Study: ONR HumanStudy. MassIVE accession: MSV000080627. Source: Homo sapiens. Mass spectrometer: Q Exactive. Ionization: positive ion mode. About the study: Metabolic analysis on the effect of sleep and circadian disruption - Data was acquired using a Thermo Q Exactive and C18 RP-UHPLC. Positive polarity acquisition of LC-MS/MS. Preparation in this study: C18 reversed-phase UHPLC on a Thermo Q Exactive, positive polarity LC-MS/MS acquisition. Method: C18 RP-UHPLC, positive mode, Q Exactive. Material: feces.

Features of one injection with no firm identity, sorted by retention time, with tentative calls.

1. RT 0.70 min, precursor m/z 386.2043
70.065:95[C4H8N+] 72.081:7[C4H10N+] 84.082:29[C5H10N+] 86.097:7[C5H12N+] 109.066:8[C7H9O+] 114.066:58[C4H8N3O+] 116.071:65[C5H10NO2+] 166.098:55[C8H12N3O+] 225.137:9[C15H17N2+] 229.133:30[C14H17N2O+] 236.094:7 271.143:19 323.177:25 386.202:100[C16H28N5O6+ precursor]
Best ion formula, uncertain: C16H28N5O6+. Class: Carboxylic acids and derivatives. Estimated probability 0.70.

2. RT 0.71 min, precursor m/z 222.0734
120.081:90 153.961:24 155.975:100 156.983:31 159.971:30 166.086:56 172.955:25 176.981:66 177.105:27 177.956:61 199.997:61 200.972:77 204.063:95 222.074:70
Best ion formula, uncertain: C9H13NNaO4+. Some main peaks are unassigned, so the spectrum may be mixed.

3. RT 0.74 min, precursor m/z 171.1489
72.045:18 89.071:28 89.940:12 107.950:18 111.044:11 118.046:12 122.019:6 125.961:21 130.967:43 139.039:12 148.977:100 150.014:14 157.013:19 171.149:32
Best ion formula, uncertain: C9H19N2O+. Some main peaks are unassigned, so the spectrum may be mixed.

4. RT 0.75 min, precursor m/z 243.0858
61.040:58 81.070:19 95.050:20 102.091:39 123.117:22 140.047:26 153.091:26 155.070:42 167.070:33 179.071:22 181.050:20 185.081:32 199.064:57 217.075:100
Mass differences fit CH2O2 + H2O to 179.071. By mass alone: 95.050 C6H7O+, 81.070 C6H9+. No confident formula. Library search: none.

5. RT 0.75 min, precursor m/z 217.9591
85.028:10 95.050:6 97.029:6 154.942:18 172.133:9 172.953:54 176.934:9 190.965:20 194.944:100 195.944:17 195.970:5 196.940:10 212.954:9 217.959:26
Probably not a sample metabolite as such: iron adduct ion, FeC8H6N2S+. Estimated probability 0.87.

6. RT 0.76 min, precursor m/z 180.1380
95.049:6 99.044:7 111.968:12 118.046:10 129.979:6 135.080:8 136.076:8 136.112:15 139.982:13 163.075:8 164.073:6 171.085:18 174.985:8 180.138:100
Best ion formula, uncertain: C11H18NO+.

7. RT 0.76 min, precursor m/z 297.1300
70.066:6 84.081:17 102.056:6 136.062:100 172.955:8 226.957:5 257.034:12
By mass alone: 102.056 C4H8NO2+, 84.081 C5H10N+, 70.066 C4H8N+. No confident formula. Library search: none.

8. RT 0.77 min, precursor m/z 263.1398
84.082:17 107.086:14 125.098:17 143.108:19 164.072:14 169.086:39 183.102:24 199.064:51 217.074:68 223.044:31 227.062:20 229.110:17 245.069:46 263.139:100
By mass alone: 107.086 C8H11+, 84.082 C5H10N+. No confident formula. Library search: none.

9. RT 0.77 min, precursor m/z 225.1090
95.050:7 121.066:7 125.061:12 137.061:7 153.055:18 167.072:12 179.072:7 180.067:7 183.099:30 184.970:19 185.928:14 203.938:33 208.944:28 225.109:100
Best ion formula, uncertain: C10H18NaO4+. A better scan would help confirm this.

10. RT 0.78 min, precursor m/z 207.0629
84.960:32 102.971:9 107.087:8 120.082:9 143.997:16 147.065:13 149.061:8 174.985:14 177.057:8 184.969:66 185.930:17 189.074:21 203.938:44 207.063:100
By mass alone: 107.087 C8H11+. No confident formula. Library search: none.

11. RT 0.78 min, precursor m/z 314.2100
70.066:6[C4H8N+] 84.081:8[C5H10N+] 95.061:8[C5H7N2+] 110.071:47[C5H8N3+] 149.061:7 156.077:18[C6H10N3O2+] 159.067:4[C7H11O4+] 176.094:6 216.123:23[C10H18NO4+ loss of C5H10N2] 268.101:7 268.202:33[C14H26N3O2+ loss of CH2O2] 269.210:4 297.041:7 314.206:100[C15H28N3O4+ precursor]
Best ion formula, uncertain: C15H28N3O4+. Estimated probability 0.74.

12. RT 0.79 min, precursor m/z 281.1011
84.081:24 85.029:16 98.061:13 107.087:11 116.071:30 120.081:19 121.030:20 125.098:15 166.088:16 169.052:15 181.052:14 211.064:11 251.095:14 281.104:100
By mass alone: 120.081 C8H10N+, 116.071 C5H10NO2+, 107.087 C8H11+, 85.029 C4H5O2+, 84.081 C5H10N+. No confident formula. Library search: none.

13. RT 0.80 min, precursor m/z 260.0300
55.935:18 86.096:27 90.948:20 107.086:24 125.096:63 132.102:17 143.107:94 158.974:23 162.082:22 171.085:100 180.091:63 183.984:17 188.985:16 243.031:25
By mass alone: 107.086 C8H11+. No confident formula. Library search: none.

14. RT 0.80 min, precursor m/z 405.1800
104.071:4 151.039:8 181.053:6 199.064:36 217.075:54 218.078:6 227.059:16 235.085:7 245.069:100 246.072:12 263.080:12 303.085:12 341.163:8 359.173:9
Tentative formulas, best first: C16H29N4O6S+ 0.08. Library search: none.

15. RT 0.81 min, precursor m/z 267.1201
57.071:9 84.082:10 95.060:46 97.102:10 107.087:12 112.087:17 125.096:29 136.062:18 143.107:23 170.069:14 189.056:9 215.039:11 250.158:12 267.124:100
By mass alone: 107.087 C8H11+, 97.102 C7H13+, 95.060 C5H7N2+, 84.082 C5H10N+, 57.071 C4H9+. No confident formula. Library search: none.

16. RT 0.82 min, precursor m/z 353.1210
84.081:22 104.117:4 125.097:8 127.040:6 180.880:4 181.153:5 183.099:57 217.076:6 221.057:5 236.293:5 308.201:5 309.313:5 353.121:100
By mass alone: 104.117 C4H14N3+, 84.081 C5H10N+. No confident formula. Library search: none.

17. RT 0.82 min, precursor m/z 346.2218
70.066:4[C4H8N+] 72.082:7[C4H10N+] 84.082:5[C5H10N+] 85.028:14[C4H5O2+] 102.091:87[C5H12NO+] 103.095:4 107.087:10[C8H11+] 123.117:16[C9H15+] 125.096:21 145.052:9 151.075:100[C9H11O2+] 205.082:14 223.044:29 346.223:43[C17H32NO6+ precursor]
Likely formula C17H31NO6 ([M+H]+, ion C17H32NO6+). A better scan would help confirm this. Estimated probability 0.92.
Candidates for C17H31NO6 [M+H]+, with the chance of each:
  CC1(C)CC(OC(=O)CCC(=O)OCCO)CC(C)(C)N1CCO (in silico), p=0.14
  CC1(C)CC(OCCOC(=O)CCC(=O)O)CC(C)(C)N1CCO (in silico), p=0.05
  none of these, p=0.81

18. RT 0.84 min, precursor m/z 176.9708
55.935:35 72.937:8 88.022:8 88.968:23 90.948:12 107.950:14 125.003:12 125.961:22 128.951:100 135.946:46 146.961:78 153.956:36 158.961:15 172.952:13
Reads as inorganic or metal-containing ion. Estimated probability 0.80.

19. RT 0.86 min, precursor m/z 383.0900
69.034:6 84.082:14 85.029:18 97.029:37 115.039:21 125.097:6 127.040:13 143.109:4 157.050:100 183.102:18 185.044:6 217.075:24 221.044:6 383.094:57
By mass alone: 115.039 C5H7O3+, 97.029 C5H5O2+, 85.029 C4H5O2+, 84.082 C5H10N+. Tentative formulas, best first: C16H19N2O7S+ 0.27. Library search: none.

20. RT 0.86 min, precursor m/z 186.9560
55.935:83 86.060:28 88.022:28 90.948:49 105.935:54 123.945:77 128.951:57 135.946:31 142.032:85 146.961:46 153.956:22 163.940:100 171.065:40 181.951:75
Reads as inorganic or metal-containing ion. Estimated probability 0.80.

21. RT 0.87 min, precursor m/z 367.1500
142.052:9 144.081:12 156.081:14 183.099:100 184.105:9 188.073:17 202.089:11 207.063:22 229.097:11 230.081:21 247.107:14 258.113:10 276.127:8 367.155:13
Composition C17H23N2O7+; not identified further. A better scan would help confirm this.

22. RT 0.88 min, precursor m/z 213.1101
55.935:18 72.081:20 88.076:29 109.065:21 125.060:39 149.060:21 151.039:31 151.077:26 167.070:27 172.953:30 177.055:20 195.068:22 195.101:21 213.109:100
Mass differences fit H2O to 195.101. By mass alone: 88.076 C4H10NO+, 72.081 C4H10N+. No confident formula. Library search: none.

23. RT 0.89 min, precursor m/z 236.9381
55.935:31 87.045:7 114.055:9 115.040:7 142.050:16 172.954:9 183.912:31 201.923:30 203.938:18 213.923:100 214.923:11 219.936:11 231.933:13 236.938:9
Reads as inorganic or metal-containing ion. Estimated probability 0.80.

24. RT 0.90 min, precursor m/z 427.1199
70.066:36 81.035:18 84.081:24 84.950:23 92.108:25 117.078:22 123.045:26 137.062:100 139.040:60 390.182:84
By mass alone: 123.045 C7H7O2+, 84.081 C5H10N+, 81.035 C5H5O+, 70.066 C4H8N+. No confident formula. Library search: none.

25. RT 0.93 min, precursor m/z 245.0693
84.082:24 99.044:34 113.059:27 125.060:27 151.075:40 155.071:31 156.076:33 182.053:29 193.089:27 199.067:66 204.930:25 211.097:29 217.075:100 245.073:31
Reads as metal adduct ion. A better scan would help confirm this. Estimated probability 0.83.

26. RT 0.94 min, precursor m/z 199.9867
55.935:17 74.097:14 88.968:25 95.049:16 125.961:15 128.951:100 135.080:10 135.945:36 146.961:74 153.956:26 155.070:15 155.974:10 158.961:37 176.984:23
Reads as inorganic or metal-containing ion. Estimated probability 0.80.

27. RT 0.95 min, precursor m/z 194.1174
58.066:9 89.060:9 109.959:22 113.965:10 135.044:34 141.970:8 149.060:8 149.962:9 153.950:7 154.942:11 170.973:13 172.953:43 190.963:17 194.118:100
Best ion formula, uncertain: C11H16NO2+.

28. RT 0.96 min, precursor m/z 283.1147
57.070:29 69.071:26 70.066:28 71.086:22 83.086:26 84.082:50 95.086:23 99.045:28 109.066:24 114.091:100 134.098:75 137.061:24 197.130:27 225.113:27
By mass alone: 109.066 C7H9O+, 95.086 C7H11+, 83.086 C6H11+, 71.086 C5H11+, 70.066 C4H8N+, 69.071 C5H9+, 57.070 C4H9+. No confident formula. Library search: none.

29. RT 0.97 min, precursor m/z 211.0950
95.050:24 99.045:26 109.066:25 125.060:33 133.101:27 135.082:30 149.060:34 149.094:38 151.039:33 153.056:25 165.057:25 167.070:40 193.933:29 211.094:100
By mass alone: 133.101 C10H13+, 99.045 C5H7O2+. No confident formula. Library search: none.
